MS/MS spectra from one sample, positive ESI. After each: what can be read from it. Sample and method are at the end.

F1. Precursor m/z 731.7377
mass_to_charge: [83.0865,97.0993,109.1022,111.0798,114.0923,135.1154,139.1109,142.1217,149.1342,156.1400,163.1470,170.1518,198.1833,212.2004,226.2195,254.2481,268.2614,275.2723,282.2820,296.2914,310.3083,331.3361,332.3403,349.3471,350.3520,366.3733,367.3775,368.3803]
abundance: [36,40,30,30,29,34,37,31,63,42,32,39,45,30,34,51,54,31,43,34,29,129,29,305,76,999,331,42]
assignment: [null,null,null,null,null,null,null,null,null,null,null,null,null,null,null,"C16H32NO+","C17H34NO+",null,null,null,null,"C24H43+",null,"C24H45O+",null,"C24H48NO+",null,null]
Annotation: Tentatively the lipid FA 24:1 amide (C24H47NO, [2M+H]+). This ion alone may not settle the call. (p = 0.59). Retention 589 s.

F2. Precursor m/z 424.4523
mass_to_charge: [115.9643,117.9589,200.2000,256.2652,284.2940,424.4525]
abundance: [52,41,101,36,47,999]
assignment: [null,null,"C12H26NO+",null,"C18H38NO+ loss of C10H20","C28H58NO+ precursor"]
Annotation: Ion formula probably C28H58NO+. (p = 0.76). Retention 655 s.
Structure candidates for C28H57NO [M+H]+, most likely first: N-hexadecyldodecanamide, CCCCCCCCCCCCCCCCNC(=O)CCCCCCCCCCC (0.33); N-decyl-16-methylheptadecanamide, CCCCCCCCCCNC(=O)CCCCCCCCCCCCCCC(C)C (0.18); N-decyloctadecanamide, CCCCCCCCCCCCCCCCCC(=O)NCCCCCCCCCC (0.07); N-dodecylhexadecanamide, CCCCCCCCCCCCCCCC(=O)NCCCCCCCCCCCC (0.05); none of these (0.37)

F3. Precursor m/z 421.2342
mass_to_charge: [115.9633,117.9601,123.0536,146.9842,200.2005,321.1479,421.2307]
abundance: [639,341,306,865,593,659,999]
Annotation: [M+Na]+ of C18H39O7P; best candidate, uncertain: Tri(butoxyethyl)phosphate, CCCCOCCOP(=O)(OCCOCCCC)OCCOCCCC. Retention 655 s.

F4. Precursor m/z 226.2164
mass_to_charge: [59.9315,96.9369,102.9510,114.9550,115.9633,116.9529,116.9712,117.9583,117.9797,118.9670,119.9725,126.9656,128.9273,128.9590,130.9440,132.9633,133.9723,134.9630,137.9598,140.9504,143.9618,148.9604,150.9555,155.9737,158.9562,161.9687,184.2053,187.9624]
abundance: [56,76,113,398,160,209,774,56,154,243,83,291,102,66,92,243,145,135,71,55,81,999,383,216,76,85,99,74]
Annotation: Ion formula probably C14H28NO+. The call may need more than this one scan. Much of the strong signal is not assigned to this ion. Retention 731 s.

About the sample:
Source: Mus musculus
Mass spectrometer: impact
Method: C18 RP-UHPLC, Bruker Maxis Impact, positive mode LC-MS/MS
Keywords: GNPS, Metabolomics, mus musculus
